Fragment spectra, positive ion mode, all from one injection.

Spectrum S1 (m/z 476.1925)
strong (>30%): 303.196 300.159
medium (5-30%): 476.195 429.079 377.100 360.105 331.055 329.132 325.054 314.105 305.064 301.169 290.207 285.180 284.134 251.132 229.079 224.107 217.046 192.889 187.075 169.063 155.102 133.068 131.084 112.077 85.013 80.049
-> Best ion formula, uncertain: C24H30NO9+. RT 4.8 min.

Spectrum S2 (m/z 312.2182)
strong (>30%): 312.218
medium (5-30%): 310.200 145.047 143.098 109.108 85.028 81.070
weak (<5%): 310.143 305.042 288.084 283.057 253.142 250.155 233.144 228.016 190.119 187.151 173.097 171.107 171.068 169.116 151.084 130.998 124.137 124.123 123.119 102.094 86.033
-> The ion is C17H30NO4+. A better scan would help confirm this. RT 4.7 min.

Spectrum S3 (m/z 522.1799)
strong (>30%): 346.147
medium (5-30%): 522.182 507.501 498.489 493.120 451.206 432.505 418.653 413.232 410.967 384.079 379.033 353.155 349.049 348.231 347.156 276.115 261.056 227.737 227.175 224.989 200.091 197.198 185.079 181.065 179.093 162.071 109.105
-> Losses from the precursor: C6H8O6 to 346.147. No formula scored well. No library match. RT 4.6 min.

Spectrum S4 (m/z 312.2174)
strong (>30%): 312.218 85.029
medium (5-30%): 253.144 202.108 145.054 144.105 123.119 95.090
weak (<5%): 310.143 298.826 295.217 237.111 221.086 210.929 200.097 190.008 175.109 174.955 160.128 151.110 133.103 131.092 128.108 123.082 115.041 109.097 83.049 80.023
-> Ion C17H30NO4+, likely [M+H]+ of C17H29NO4; structure open. Class: Fatty Acyls. RT 4.7 min.
Peak assignments: 312.218: C17H30NO4+ (precursor); 253.144: C14H21O4+ loss of C3H9N; 202.108: C9H16NO4+ loss of C8H14; 128.108: C7H14NO+ loss of C10H16O3; 115.041: C8H5N+•; 85.029: C4H5O2+; 83.049: C5H7O+

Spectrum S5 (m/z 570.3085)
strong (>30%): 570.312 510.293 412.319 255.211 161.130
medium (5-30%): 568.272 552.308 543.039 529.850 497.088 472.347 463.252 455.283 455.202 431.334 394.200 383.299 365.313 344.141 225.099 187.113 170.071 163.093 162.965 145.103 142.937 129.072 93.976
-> Best ion formula, uncertain: C29H48NO8S+. A better scan would help confirm this. RT 4.7 min.

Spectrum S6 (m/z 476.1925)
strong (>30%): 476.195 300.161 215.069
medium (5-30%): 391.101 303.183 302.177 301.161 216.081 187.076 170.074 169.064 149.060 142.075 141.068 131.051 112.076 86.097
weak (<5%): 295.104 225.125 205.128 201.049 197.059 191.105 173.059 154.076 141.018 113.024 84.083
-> Best ion formula, uncertain: C24H30NO9+. RT 4.7 min.
Peak assignments: 476.195: C24H30NO9+ (precursor); 302.177: C18H24NO3+ loss of C6H6O6; 300.161: C18H22NO3+ loss of C6H8O6; 216.081: C16H10N+; 187.076: C12H11O2+; 149.060: C9H9O2+; 141.018: C6H5O4+; 112.076: C6H10NO+; 86.097: C5H12N+

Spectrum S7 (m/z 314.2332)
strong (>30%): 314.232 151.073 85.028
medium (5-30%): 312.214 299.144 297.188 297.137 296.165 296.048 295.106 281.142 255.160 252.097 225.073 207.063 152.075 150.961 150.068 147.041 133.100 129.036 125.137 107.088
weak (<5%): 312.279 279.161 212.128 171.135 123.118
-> Best ion formula, uncertain: C17H32NO4+. RT 4.9 min.

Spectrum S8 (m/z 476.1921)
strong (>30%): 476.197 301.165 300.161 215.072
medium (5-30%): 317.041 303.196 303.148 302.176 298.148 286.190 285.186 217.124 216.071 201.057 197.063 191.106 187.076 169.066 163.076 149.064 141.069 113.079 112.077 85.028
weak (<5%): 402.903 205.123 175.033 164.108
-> Best ion formula, uncertain: C24H30NO9+. RT 4.8 min.
Possible structures for C24H29NO9 [M+H]+ (probability): COc1ccc2c3c1OC1C(OC(=O)OCC4OC(O)C(O)C4O)=CCC4C(C2)N(C)CCC314 (0.07); CN1CCC23c4c5ccc(O)c4OC2C(COC2OC(C(=O)O)C(O)C(O)C2O)C=CC3C1C5 (0.03); something else (0.90)
Peak assignments: 476.197: C24H30NO9+ (precursor); 303.196: C19H27O3+ loss of C5H3NO6; 302.176: C18H24NO3+ loss of C6H6O6; 300.161: C18H22NO3+ loss of C6H8O6; 285.186: C19H25O2+ loss of C5H5NO7; 216.071: C5H14NO8+; 205.123: C13H17O2+; 187.076: C12H11O2+; 169.066: C12H9O+; 164.108: C10H14NO+; 163.076: C10H11O2+; 85.028: C4H5O2+

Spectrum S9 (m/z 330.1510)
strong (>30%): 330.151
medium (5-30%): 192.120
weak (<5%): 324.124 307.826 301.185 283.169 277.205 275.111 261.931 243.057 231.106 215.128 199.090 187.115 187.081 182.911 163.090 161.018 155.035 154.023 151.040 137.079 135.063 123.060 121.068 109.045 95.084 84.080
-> Best ion formula, uncertain: C19H21FNO3+. RT 4.9 min.

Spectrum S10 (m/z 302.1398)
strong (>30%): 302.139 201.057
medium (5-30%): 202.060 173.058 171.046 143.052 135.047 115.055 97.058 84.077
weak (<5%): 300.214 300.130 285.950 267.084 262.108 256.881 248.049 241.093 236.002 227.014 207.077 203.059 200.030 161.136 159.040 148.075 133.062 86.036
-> The ion is C17H20NO4+. RT 4.7 min.

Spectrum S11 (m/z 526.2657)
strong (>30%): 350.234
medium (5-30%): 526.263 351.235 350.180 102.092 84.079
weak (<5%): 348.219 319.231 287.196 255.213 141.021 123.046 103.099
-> Best ion formula, uncertain: C26H40NO10+. RT 4.7 min.
Peak assignments: 526.263: C26H40NO10+ (precursor); 350.234: C20H32NO4+ loss of C6H8O6; 102.092: C5H12NO+

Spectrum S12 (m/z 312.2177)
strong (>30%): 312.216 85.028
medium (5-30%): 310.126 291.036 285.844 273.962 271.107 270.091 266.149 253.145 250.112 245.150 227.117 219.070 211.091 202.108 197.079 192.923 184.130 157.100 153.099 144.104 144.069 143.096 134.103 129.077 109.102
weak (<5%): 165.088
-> Ion C17H30NO4+, likely [M+H]+ of C17H29NO4; structure open. RT 4.8 min.

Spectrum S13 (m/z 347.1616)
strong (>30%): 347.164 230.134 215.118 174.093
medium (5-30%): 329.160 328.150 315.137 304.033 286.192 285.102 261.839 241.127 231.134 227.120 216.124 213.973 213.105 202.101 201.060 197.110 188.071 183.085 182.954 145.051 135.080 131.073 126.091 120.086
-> Losses from the precursor: CH4O to 315.137. No formula scored well. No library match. RT 4.7 min.

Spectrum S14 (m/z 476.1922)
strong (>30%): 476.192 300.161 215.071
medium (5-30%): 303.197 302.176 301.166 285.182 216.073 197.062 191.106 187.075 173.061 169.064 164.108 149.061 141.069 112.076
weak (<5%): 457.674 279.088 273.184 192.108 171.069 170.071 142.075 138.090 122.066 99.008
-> Ion C24H30NO9+, likely [M+H]+ of C24H29NO9; structure open. RT 4.8 min.
Peak assignments: 476.192: C24H30NO9+ (precursor); 303.197: C19H27O3+ loss of C5H3NO6; 302.176: C18H24NO3+ loss of C6H6O6; 300.161: C18H22NO3+ loss of C6H8O6; 215.071: C13H11O3+; 191.106: C12H15O2+; 173.061: C11H9O2+; 169.064: C12H9O+; 164.108: C10H14NO+; 149.061: C9H9O2+; 141.069: C11H9+; 112.076: C6H10NO+; 99.008: C4H3O3+

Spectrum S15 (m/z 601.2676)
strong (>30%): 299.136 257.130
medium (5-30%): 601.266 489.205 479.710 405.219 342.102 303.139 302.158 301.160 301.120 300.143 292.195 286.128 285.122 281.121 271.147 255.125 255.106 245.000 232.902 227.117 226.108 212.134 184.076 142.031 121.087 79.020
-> Best ion formula, uncertain: C28H42N4NaO7S+. RT 4.7 min.
Peak assignments: 601.266: C28H42N4NaO7S+ (precursor); 342.102: C15H20NO6S+; 292.195: C14H30NO3S+; 281.121: C15H21O3S+; 245.000: C9H6N2NaO3S+; 226.108: C11H16NO4+; 121.087: C5H13O3+

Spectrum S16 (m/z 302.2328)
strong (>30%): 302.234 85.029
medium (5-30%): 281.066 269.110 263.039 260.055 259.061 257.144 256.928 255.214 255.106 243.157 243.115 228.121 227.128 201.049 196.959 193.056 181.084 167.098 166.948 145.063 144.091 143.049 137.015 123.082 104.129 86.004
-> Best ion formula, uncertain: C16H32NO4+. RT 4.7 min.

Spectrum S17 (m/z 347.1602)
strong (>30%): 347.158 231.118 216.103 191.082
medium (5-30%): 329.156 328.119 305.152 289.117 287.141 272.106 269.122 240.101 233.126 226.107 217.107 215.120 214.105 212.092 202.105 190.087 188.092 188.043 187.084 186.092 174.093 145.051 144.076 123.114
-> Losses from the precursor: C2H4O2 to 287.141. Tentative formulas, best first: C18H23N2O5+ (58% of fragment height). If right, neutral C18H22N2O5, [M+H]+. Assuming C18H23N2O5+: fragment formulas: 305.152 C16H21N2O4+, 287.141 C16H19N2O3+, 226.107 C11H16NO4+, 216.103 C13H14NO2+, 212.092 C10H14NO4+, 191.082 C10H11N2O2+, 190.087 C11H12NO2+, 188.092 C8H14NO4+, 186.092 C12H12NO+. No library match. RT 4.7 min.

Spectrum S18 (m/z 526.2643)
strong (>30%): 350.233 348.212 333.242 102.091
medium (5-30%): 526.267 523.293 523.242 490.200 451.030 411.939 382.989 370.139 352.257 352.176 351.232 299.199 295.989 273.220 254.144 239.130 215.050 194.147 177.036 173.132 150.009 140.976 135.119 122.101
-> Best ion formula, uncertain: C26H40NO10+. A better scan would help confirm this. RT 4.7 min.

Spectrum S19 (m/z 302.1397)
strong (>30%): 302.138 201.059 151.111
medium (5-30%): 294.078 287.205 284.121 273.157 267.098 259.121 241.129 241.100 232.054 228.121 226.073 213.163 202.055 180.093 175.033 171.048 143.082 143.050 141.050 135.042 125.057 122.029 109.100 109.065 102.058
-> The ion is C17H20NO4+. A better scan would help confirm this. Much of the strong signal is not assigned to this ion. RT 4.6 min.

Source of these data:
Source: Homo sapiens
Instrument: maXis 4G
Preparation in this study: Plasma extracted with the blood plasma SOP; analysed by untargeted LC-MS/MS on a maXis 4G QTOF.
Clinical group: healthy
Material: blood plasma
Data set: Nobel twin study blood plasma
